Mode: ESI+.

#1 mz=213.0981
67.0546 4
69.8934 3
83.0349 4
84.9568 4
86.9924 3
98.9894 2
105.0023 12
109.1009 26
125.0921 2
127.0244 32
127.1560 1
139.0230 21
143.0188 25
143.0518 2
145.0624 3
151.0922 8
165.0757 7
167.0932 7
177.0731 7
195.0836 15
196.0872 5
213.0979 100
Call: Mass differences fit CH2O2 to 167.0932. Tentative formulas, best first: C8H13N4O3+ (score 0.38, explains 43%). Observed at 568 s.

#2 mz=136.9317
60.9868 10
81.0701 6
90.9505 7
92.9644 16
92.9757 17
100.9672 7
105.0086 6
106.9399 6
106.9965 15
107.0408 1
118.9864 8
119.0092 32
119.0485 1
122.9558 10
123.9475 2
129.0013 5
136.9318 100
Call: Reads as inorganic or metal-containing ion. A better scan would help confirm this. Estimated probability 0.77. Observed at 576 s.

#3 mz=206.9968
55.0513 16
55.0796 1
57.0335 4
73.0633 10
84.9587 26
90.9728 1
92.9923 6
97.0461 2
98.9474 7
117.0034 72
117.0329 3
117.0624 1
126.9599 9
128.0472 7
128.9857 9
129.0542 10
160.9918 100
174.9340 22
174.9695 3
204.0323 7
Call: Probably not a sample metabolite as such: calcium adduct ion, CaC8H7O4+. Estimated probability 0.54. Observed at 577 s.

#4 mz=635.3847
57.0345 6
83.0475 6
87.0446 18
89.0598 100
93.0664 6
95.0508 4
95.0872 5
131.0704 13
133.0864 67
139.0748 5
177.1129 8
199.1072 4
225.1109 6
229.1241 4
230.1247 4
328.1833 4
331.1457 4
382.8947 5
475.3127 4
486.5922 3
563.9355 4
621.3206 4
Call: Likely HO-PEG14-OH, OCCOCCOCCOCCOCCOCCOCCOCCOCCOCCOCCOCCOCCOCCO (C28H58O15, [M+H]+). Class: Organooxygen compounds. A better scan would help confirm this. Estimated probability 0.76. Observed at 578 s.
Candidates for C28H58O15 [M+H]+, with the chance of each: HO-PEG14-OH, OCCOCCOCCOCCOCCOCCOCCOCCOCCOCCOCCOCCOCCOCCO (76%); other (24%)
Peak assignments: 57.0345: C3H5O+; 87.0446: C4H7O2+; 89.0598: C4H9O2+ (piece *CCOCCO); 131.0704: C6H11O3+; 133.0864: C6H13O3+ (piece *CCOCCOCCO); 139.0748: C8H11O2+; 177.1129: C8H17O4+ (piece *CCOCCOCCOCCO); 225.1109: C12H17O4+

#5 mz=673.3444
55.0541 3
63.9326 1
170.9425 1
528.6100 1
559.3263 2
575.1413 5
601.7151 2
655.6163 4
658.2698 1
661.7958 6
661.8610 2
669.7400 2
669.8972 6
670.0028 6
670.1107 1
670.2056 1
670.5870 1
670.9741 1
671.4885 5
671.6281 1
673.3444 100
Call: Best ion formula, uncertain: C28H58KO15+. Another ion of the same compound would help confirm this. Observed at 580 s.

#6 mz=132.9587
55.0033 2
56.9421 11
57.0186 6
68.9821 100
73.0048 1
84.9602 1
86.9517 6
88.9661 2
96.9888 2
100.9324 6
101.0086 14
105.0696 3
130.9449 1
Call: Reads as inorganic or metal-containing ion. Estimated probability 0.80. Observed at 584 s.

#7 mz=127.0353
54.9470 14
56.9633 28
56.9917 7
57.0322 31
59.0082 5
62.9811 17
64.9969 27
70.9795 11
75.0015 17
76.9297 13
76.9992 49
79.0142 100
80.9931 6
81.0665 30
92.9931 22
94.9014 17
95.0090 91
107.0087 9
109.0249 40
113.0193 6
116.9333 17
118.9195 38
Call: Probably not a sample metabolite as such: magnesium adduct ion, MgC3H7N2O2+. Estimated probability 0.71. Observed at 585 s.

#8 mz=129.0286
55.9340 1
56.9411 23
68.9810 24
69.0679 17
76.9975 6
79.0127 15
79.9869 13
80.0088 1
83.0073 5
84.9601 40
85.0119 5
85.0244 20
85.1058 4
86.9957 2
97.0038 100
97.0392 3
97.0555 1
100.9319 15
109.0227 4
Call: Reads as inorganic or metal-containing ion. A better scan would help confirm this. Estimated probability 0.78. Observed at 588 s.

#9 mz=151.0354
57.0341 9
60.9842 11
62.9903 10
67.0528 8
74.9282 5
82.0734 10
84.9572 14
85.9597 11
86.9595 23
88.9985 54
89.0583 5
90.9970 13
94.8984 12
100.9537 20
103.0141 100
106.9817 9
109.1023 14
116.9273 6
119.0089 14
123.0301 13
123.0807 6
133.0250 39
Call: Mass differences fit H2O to 133.0250, CH4O to 119.0089. Observed at 589 s.

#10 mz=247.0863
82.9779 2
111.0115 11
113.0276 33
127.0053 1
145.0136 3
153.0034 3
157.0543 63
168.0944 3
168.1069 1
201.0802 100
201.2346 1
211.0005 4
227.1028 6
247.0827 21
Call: Probably not a sample metabolite as such: calcium adduct ion, CaC9H19O5+. Estimated probability 0.79. Observed at 593 s.

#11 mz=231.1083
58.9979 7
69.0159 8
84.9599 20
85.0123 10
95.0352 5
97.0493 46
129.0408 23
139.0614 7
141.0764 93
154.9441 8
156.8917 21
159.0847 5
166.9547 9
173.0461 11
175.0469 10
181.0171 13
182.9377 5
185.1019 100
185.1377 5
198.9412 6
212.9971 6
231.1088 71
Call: Mass differences fit CH2O2 to 185.1019. Observed at 594 s.

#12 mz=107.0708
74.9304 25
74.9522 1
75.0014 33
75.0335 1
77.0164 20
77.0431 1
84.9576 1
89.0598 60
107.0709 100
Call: Likely Diethylene glycol, OCCOCCO (C4H10O3, [M+H]+). Observed at 594 s.

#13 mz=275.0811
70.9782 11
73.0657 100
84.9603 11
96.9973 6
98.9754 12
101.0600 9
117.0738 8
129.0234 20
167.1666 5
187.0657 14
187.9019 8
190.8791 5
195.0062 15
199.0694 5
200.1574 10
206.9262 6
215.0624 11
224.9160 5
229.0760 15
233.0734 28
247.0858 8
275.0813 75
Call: Mass differences fit CH2O2 to 229.0760, C6H10O4 to 129.0234. Tentative formulas, best first: C9H15N4O4S+ (score 0.36, explains 64%). Observed at 596 s.

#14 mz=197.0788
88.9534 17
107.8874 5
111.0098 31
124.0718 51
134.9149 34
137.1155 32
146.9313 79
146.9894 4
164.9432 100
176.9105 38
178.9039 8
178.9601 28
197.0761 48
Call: Best ion formula, uncertain: C8H14NaO4+. Another ion of the same compound would help confirm this. Much of the strong signal is not assigned to this ion. Observed at 597 s.

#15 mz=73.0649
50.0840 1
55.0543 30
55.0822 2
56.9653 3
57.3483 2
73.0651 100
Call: Ion C4H9O+, likely [M+H]+ of C4H8O; structure open. Estimated probability 0.80. Observed at 597 s.
Candidates for C4H8O [M+H]+, with the chance of each: 2-methylpropanal, CC(C)C=O (37%); Butanone, CCC(C)=O (19%); Butanal, CCCC=O (9%); other (35%)
Peak assignments: 55.0543: C4H7+ (H2O lost); 73.0651: precursor

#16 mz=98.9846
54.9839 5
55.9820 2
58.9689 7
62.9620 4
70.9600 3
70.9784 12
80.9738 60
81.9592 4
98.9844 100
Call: Reads as inorganic or metal-containing ion. Estimated probability 0.80. Observed at 598 s.

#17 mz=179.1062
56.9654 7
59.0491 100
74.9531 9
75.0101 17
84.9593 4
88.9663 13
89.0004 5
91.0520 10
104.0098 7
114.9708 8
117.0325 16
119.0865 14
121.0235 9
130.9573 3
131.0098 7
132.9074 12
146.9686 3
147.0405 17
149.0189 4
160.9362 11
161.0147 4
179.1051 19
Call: Best ion formula, uncertain: C11H15O2+. Estimated probability 0.57. Observed at 599 s.
Peak assignments: 59.0491: C3H7O+ (C8H8O lost); 117.0325: C8H5O+ (C3H10O lost); 119.0865: C9H11+ (C2H4O2 lost); 179.1051: precursor

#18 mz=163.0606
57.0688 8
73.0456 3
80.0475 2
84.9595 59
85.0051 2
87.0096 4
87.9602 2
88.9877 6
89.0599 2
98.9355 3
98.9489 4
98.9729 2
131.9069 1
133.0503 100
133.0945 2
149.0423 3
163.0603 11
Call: Best ion formula, uncertain: C6H11O5+. Estimated probability 0.87. Observed at 602 s.
Peak assignments: 57.0688: C4H9+ (C2H2O5 lost); 88.9877: C2HO4+ (C4H10O lost); 133.0503: C5H9O4+ (CH2O lost); 163.0603: precursor

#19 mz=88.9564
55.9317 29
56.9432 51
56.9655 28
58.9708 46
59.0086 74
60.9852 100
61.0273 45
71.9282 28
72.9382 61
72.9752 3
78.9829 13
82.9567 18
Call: Reads as inorganic or metal-containing ion. Estimated probability 0.80. Observed at 603 s.

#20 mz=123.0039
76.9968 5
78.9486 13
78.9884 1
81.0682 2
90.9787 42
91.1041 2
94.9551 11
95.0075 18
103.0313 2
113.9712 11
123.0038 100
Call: Reads as inorganic or metal-containing ion. A better scan would help confirm this. Estimated probability 0.64. Observed at 603 s.

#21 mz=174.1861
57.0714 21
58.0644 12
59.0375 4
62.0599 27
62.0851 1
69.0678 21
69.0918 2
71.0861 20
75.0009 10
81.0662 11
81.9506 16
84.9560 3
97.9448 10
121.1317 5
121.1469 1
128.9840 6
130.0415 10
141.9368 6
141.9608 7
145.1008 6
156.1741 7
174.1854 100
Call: Ion C10H24NO+, likely [M+H]+ of C10H23NO; structure open. Observed at 606 s.

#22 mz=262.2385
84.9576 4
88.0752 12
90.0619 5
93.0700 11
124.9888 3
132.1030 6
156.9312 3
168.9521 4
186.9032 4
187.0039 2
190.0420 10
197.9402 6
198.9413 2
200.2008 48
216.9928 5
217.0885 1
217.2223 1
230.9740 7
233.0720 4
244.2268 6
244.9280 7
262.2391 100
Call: Ion C14H32NO3+, likely [M+H]+ of C14H31NO3; structure open. Estimated probability 0.78. Observed at 607 s.
Peak assignments: 88.0752: C4H10NO+ (C10H22O2 lost); 93.0700: C7H9+ (C7H23NO3 lost); 132.1030: C6H14NO2+ (C8H18O lost); 200.2008: C12H26NO+ (C2H6O2 lost); 244.2268: C14H30NO2+ (H2O lost); 262.2391: precursor

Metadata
Organism: Mus musculus
Mass spectrometer: 6545 Q-TOF LC/MS
Sample metadata: health: healthy; extract: chloroform-methanol-water (1:3:1); latitude and longitude as deposited: 40.00 N, 83.02 W; material: bronchoalveolar lavage fluid; treatment: untreated
Title: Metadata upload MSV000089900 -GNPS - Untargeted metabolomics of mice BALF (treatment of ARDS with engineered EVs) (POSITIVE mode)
